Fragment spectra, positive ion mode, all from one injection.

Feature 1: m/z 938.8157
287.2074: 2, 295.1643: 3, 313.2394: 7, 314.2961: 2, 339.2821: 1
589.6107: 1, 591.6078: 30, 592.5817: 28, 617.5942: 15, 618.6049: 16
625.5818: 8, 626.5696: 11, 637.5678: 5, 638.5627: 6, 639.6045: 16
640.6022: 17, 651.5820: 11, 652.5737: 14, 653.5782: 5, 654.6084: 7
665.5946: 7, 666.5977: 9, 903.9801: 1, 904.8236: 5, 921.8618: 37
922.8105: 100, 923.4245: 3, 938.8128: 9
Tentative composition C60H108NO6+. Retention 70.8 min.

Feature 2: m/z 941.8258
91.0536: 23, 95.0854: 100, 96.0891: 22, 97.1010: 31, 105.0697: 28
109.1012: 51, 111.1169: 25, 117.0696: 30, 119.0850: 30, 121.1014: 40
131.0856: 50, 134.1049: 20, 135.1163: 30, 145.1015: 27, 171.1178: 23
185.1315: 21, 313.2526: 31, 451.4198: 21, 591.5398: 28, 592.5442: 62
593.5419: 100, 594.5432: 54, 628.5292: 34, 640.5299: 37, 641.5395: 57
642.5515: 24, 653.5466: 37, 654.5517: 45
Tentative composition C59H109N2O6+. This ion alone may not settle the call. Estimated probability 0.78. Retention 70.8 min.
Peak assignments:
- 653.5466: C38H73N2O6+
- 641.5395: C41H71NO4+•
- 640.5299: C41H70NO4+
- 628.5292: C40H70NO4+
- 594.5432: C37H72NO4+
- 593.5419: C40H69N2O+
- 592.5442: C41H70NO+
- 591.5398: C41H69NO+•
- 313.2526: C22H33O+
- 185.1315: C14H17+
- 171.1178: C13H15+
- 145.1015: C11H13+
- 135.1163: C10H15+
- 131.0856: C10H11+
- 121.1014: C9H13+
- 119.0850: C9H11+
- 117.0696: C9H9+
- 111.1169: C8H15+
- 109.1012: C8H13+
- 105.0697: C8H9+
- 97.1010: C7H13+
- 95.0854: C7H11+
- 91.0536: C7H7+

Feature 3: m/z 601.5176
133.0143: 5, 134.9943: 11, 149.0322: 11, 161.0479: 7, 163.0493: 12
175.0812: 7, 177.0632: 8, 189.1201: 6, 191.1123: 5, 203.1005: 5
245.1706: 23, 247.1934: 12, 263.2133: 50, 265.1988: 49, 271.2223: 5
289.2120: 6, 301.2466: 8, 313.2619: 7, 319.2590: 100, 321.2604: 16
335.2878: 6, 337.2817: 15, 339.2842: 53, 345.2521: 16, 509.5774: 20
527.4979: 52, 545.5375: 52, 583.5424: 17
Tentative composition C39H69O4+. A better scan would help confirm this. Retention 70.7 min.

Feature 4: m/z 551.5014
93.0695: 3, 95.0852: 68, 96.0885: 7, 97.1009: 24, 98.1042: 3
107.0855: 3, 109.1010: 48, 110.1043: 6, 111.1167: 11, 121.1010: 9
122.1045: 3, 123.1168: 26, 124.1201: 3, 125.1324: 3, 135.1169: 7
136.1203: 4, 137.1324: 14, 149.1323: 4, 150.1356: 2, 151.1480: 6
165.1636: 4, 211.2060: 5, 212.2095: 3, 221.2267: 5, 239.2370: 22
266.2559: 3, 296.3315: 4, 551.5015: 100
Tentative composition C35H67O4+. A better scan would help confirm this. Estimated probability 0.75. Retention 70.4 min.
Peak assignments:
- 551.5015: C35H67O4+ (precursor)
- 239.2370: C16H31O+
- 221.2267: C16H29+
- 211.2060: C14H27O+
- 165.1636: C12H21+
- 151.1480: C11H19+
- 149.1323: C11H17+
- 137.1324: C10H17+
- 135.1169: C10H15+
- 125.1324: C9H17+
- 123.1168: C9H15+
- 121.1010: C9H13+
- 111.1167: C8H15+
- 109.1010: C8H13+
- 107.0855: C8H11+
- 97.1009: C7H13+
- 95.0852: C7H11+
- 93.0695: C7H9+

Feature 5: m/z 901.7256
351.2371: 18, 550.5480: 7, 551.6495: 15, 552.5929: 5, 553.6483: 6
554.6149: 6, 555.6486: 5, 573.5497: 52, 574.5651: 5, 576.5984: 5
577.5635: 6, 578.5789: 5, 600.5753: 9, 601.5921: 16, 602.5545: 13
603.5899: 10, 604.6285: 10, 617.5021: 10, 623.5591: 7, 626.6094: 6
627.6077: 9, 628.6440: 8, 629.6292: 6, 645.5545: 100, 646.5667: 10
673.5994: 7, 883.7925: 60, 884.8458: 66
Tentative composition C57H98NaO6+. A better scan would help confirm this. Retention 70.1 min.

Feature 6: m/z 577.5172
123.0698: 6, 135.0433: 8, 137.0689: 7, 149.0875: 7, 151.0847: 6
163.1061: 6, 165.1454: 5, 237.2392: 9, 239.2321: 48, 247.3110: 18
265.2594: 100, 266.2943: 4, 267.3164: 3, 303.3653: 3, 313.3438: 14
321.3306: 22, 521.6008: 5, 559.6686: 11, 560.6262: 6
Composition C37H69O4+; not identified further. A better scan would help confirm this. Retention 70.2 min.

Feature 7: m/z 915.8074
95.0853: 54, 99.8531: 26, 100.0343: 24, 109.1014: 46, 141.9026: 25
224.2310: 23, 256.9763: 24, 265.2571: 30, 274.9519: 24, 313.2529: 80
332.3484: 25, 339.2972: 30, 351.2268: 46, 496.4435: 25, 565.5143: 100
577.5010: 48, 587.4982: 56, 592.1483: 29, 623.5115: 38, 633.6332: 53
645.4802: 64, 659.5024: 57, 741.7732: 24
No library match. Formula: undetermined. Low-mass fragments fit 109.1014 C8H13+, 95.0853 C7H11+. Retention 70.5 min.

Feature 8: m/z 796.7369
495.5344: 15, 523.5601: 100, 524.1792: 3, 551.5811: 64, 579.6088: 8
Tentative composition C49H98NO6+. A better scan would help confirm this. Some main peaks are unassigned, so the spectrum may be mixed. Retention 70.5 min.

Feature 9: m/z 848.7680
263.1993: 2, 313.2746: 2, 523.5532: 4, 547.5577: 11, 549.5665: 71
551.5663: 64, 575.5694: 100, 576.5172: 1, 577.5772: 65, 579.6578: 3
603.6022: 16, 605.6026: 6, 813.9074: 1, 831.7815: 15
Tentative composition C53H102NO6+. A better scan would help confirm this. Retention 70.7 min.

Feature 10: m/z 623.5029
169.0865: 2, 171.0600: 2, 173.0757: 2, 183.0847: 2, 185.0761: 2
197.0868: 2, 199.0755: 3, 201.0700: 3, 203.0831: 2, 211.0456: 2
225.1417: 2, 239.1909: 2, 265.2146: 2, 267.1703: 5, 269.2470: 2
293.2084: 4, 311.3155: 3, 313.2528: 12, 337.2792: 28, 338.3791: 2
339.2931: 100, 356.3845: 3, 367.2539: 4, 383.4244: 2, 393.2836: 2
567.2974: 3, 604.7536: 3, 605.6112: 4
Composition C41H67O4+; not identified further. A better scan would help confirm this. Retention 70.9 min.

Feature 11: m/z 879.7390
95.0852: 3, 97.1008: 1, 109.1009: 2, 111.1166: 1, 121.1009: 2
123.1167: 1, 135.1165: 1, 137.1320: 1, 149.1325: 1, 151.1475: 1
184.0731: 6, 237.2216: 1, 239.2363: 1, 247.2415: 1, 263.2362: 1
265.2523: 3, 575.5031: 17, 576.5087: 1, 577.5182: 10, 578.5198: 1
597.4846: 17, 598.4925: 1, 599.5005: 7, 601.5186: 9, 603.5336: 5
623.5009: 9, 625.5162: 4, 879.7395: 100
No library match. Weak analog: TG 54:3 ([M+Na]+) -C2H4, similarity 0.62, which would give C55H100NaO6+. Formula: undetermined. Low-mass fragments fit 149.1325 C11H17+, 135.1165 C10H15+, 123.1167 C9H15+, 121.1009 C9H13+, 109.1009 C8H13+, 97.1008 C7H13+, 95.0852 C7H11+. Retention 70.6 min.

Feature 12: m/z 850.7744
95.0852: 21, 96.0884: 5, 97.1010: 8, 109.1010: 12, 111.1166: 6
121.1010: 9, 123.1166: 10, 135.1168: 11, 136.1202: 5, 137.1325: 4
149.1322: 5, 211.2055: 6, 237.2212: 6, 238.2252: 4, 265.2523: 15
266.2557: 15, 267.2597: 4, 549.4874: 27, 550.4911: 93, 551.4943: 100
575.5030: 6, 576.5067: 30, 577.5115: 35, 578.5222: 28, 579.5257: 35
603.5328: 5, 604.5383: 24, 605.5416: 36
Tentative composition C53H102NO6+. The selected precursor is its M+2 isotope peak. Retention 70.4 min.

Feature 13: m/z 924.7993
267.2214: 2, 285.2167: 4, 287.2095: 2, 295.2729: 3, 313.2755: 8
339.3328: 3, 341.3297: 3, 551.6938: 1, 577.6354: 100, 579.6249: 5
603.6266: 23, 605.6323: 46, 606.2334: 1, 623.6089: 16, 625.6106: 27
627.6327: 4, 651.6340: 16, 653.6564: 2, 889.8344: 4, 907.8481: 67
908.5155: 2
Tentative composition C59H106NO6+. Retention 70.7 min.

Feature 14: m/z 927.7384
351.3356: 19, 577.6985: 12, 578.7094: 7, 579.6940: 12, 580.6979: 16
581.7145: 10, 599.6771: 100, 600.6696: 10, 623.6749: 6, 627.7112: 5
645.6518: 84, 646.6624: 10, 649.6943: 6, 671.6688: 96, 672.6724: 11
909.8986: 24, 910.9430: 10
Composition C59H100NaO6+; not identified further. A better scan would help confirm this. Retention 70.1 min.

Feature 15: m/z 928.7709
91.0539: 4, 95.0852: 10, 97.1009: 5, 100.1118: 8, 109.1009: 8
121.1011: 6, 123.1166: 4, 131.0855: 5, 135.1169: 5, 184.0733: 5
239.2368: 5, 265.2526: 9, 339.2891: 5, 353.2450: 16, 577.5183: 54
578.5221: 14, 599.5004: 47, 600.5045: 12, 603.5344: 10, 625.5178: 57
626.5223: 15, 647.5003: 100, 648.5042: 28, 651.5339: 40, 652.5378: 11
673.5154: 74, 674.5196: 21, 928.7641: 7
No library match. Formula: undetermined. Low-mass fragments fit 135.1169 C10H15+, 121.1011 C9H13+, 109.1009 C8H13+, 100.1118 C6H14N+, 95.0852 C7H11+. Retention 70.3 min.

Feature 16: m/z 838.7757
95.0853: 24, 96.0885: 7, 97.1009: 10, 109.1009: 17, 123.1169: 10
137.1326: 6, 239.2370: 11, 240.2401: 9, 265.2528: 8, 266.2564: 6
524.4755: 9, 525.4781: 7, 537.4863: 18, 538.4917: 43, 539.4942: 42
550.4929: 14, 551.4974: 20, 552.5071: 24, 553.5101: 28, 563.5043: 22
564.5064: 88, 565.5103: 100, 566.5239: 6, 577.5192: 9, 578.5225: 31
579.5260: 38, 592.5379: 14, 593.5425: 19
Tentative composition C52H102NO6+. The selected precursor is its M+2 isotope peak. Retention 70.8 min.

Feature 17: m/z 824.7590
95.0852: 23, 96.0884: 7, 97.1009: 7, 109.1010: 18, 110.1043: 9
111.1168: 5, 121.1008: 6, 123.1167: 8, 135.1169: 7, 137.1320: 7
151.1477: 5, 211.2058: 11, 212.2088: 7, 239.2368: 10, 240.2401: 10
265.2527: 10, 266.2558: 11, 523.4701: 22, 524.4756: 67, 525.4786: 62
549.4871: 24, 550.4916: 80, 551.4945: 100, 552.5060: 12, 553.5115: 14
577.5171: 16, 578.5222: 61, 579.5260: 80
Tentative composition C51H100NO6+. The selected precursor is its M+2 isotope peak. Retention 70.4 min.

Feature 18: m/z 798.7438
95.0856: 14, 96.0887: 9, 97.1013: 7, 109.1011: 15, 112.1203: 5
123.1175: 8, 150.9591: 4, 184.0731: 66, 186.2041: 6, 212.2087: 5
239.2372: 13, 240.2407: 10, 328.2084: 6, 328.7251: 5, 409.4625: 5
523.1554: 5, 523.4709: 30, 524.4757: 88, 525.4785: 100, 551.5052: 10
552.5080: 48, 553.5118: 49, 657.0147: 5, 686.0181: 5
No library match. Formula: undetermined. Low-mass fragments fit 123.1175 C9H15+, 109.1011 C8H13+, 97.1013 C7H13+, 95.0856 C7H11+. Retention 70.4 min.

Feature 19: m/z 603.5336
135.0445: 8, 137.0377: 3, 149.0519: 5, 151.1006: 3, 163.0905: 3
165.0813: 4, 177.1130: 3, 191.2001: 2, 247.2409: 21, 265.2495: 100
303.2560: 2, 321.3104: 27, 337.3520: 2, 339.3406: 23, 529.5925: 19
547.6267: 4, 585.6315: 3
Composition C39H71O4+; not identified further. A better scan would help confirm this. Retention 70.5 min.

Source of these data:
Species: Homo sapiens
MS platform: LTQ Orbitrap Velos
Treatment: icMERS-CoV infection
Time: 24 hours
Method: lipidomics, positive mode
Material: Calu-3 2B4 cells
Study: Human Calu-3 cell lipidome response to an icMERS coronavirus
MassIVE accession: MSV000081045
